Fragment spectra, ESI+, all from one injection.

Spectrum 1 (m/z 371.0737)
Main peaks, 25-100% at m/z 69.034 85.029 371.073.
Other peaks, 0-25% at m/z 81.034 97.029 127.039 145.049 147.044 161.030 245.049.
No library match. No confident formula. Low-mass fragments fit 127.039 C6H7O3+, 97.029 C5H5O2+, 81.034 C5H5O+, 69.034 C4H5O+. Collision energy 27.5.

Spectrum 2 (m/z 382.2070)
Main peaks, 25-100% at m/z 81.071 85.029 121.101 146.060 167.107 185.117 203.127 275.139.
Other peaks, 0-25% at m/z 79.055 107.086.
Best ion formula, uncertain: C16H32NO9+. (p = 0.80). Collision energy 27.5.
Peak formulas, by exact mass: 79.055 C6H7+ | 81.071 C6H9+ | 85.029 C4H5O2+ | 107.086 C8H11+ | 121.101 C9H13+ | 167.107 C10H15O2+ | 185.117 C10H17O3+ | 203.127 C10H19O4+

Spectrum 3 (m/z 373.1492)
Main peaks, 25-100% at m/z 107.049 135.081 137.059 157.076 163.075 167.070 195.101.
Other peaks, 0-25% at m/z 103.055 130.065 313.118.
Ion C17H25O9+, likely [M+H]+ of C17H24O9; structure open. (p = 0.72). Collision energy 27.5.
Peak formulas, by exact mass: 103.055 C8H7+ | 107.049 C7H7O+ | 135.081 C9H11O+ | 137.059 C8H9O2+ | 163.075 C10H11O2+ | 167.070 C9H11O3+ | 195.101 C11H15O3+

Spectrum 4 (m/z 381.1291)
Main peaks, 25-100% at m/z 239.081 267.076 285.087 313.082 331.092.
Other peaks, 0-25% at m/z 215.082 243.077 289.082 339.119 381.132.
Ion C17H21N2O8+, likely [M+H]+ of C17H20N2O8; structure open. (p = 0.87). Collision energy 27.5.
Peak formulas, by exact mass: 215.082 C12H11N2O2+ | 239.081 C14H11N2O2+ | 243.077 C13H11N2O3+ | 267.076 C15H11N2O3+ | 285.087 C15H13N2O4+ | 289.082 C14H13N2O5+ | 313.082 C16H13N2O5+ | 331.092 C16H15N2O6+ | 339.119 C15H19N2O7+ | 381.132 C17H21N2O8+ (precursor)

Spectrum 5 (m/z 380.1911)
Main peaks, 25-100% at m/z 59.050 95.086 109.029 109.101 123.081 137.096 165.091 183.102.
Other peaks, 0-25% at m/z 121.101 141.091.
Tentatively CC1=C(COC2OC(CO)C(O)C(O)C2O)C(C(CO)C(=O)O)CC1 or a related isomer (C16H26O9, [M+NH4]+). (p = 0.51). Collision energy 27.5.
Peak formulas, by exact mass: 59.050 C3H7O+ | 95.086 C7H11+ | 109.029 C6H5O2+ | 109.101 C8H13+ | 121.101 C9H13+ | 123.081 C8H11O+ | 137.096 C9H13O+ | 141.091 C8H13O2+ | 165.091 C10H13O2+ | 183.102 C10H15O3+
Structure candidates for C16H26O9 [M+NH4]+, most likely first: CC1=C(COC2OC(CO)C(O)C(O)C2O)C(C(CO)C(=O)O)CC1 (0.27) | none of these (0.73)

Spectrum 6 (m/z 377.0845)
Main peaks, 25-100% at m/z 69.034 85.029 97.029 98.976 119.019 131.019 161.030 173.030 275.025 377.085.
Best ion formula, uncertain: C16H18NaO9+. The call may need more than this one scan. Collision energy 27.5.

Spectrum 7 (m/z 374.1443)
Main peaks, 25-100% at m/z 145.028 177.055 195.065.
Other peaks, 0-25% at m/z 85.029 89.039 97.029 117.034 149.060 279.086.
Tentatively COc1cc(C=CC(=O)O)ccc1OC1OC(CO)C(O)C(O)C1O or a related isomer (C16H20O9, [M+NH4]+). (p = 0.60). Collision energy 27.5.
Peak formulas, by exact mass: 85.029 C4H5O2+ | 89.039 C7H5+ | 97.029 C5H5O2+ | 117.034 C8H5O+ | 145.028 C9H5O2+ | 149.060 C9H9O2+ | 177.055 C10H9O3+ | 195.065 C10H11O4+ | 279.086 C14H15O6+
Structure candidates for C16H20O9 [M+NH4]+, most likely first: COc1cc(C=CC(=O)O)ccc1OC1OC(CO)C(O)C(O)C1O (0.60) | Feruloyl Hexoside, COc1cc(C=CC(=O)OC2OC(CO)C(O)C(O)C2O)ccc1O (0.12) | none of these (0.28)

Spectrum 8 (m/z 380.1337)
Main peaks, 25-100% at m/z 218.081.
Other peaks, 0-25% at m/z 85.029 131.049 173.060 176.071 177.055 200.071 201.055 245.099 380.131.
Ion C18H22NO8+, likely [M+H]+ of C18H21NO8; structure open. (p = 0.80). Collision energy 27.5.
Peak formulas, by exact mass: 85.029 C4H5O2+ | 131.049 C9H7O+ | 173.060 C11H9O2+ | 176.071 C10H10NO2+ | 177.055 C10H9O3+ | 200.071 C12H10NO2+ | 201.055 C12H9O3+ | 218.081 C12H12NO3+ | 380.131 C18H22NO8+ (precursor)

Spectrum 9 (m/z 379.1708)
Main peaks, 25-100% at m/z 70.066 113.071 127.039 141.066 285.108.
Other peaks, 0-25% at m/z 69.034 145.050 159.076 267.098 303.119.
Best ion formula, uncertain: C15H27N2O9+. (p = 0.55). Collision energy 27.5.
Peak formulas, by exact mass: 69.034 C4H5O+ | 70.066 C4H8N+ | 113.071 C5H9N2O+ | 127.039 C6H7O3+ | 141.066 C6H9N2O2+ | 145.050 C6H9O4+ | 159.076 C6H11N2O3+ | 267.098 C12H15N2O5+ | 285.108 C12H17N2O6+ | 303.119 C12H19N2O7+

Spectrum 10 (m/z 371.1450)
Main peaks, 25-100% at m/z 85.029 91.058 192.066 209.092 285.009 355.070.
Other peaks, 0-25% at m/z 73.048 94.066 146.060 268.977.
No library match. No confident formula. Mass differences fit C6H10O5 to 209.092. Low-mass fragments fit 94.066 C6H8N+. Collision energy 27.5.

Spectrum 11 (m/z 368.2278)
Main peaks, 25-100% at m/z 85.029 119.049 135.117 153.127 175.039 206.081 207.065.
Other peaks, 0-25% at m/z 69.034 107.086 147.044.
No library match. No confident formula. Low-mass fragments fit 153.127 C10H17O+, 135.117 C10H15+, 107.086 C8H11+. Collision energy 27.5.

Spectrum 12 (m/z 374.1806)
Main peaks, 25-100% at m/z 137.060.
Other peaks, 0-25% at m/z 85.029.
Tentatively Zingerone I(2)-glucopyranoside, COc1cc(CCC(C)=O)ccc1OC1OC(CO)C(O)C(O)C1O or a related isomer (C17H24O8, [M+NH4]+). (p = 0.68). Collision energy 27.5.
Peak formulas, by exact mass: 85.029 C4H5O2+ | 137.060 C8H9O2+
Structure candidates for C17H24O8 [M+NH4]+, most likely first: Zingerone I(2)-glucopyranoside, COc1cc(CCC(C)=O)ccc1OC1OC(CO)C(O)C(O)C1O (0.68) | none of these (0.32)

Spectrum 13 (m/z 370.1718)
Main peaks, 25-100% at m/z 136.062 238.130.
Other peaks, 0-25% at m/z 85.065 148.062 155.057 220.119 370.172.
Tentatively CC(C)(O)C(O)CNc1ncnc2c1ncn2C1OC(CO)C(O)C1O or a related isomer (C15H23N5O6, [M+H]+). (p = 0.52). Collision energy 27.5.
Peak formulas, by exact mass: 85.065 C5H9O+ | 136.062 C5H6N5+ | 148.062 C6H6N5+ | 155.057 C5H7N4O2+ | 220.119 C10H14N5O+ | 238.130 C10H16N5O2+ | 370.172 C15H24N5O6+ (precursor)
Structure candidates for C15H23N5O6 [M+H]+, most likely first: CC(C)(O)C(O)CNc1ncnc2c1ncn2C1OC(CO)C(O)C1O (0.18) | OCC(CO)CCNc1ncnc2c1ncn2C1OC(CO)C(O)C1O (in silico) (0.07) | CC(O)(CO)CCNc1ncnc2c1ncn2C1OC(CO)C(O)C1O (in silico) (0.04) | none of these (0.71)

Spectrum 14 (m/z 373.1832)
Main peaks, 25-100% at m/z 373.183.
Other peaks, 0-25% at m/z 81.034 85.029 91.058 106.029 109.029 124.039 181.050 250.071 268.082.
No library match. No confident formula. Low-mass fragments fit 124.039 C6H6NO2+, 109.029 C6H5O2+, 85.029 C4H5O2+, 81.034 C5H5O+. Collision energy 27.5.

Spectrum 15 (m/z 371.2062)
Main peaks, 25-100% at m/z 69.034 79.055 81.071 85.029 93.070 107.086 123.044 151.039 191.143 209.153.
Ion C19H31O7+, likely [M+H]+ of C19H30O7; structure open. (p = 0.83). Collision energy 27.5.
Peak formulas, by exact mass: 69.034 C4H5O+ | 79.055 C6H7+ | 81.071 C6H9+ | 85.029 C4H5O2+ | 93.070 C7H9+ | 107.086 C8H11+ | 123.044 C7H7O2+ | 151.039 C8H7O3+ | 191.143 C13H19O+ | 209.153 C13H21O2+

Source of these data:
Study organism: Carya illinoinensis
Mass spectrometer: Q Exactive
Project: Reference metabolome of Carya illinoinensis, several tissues, redundant spectra removed
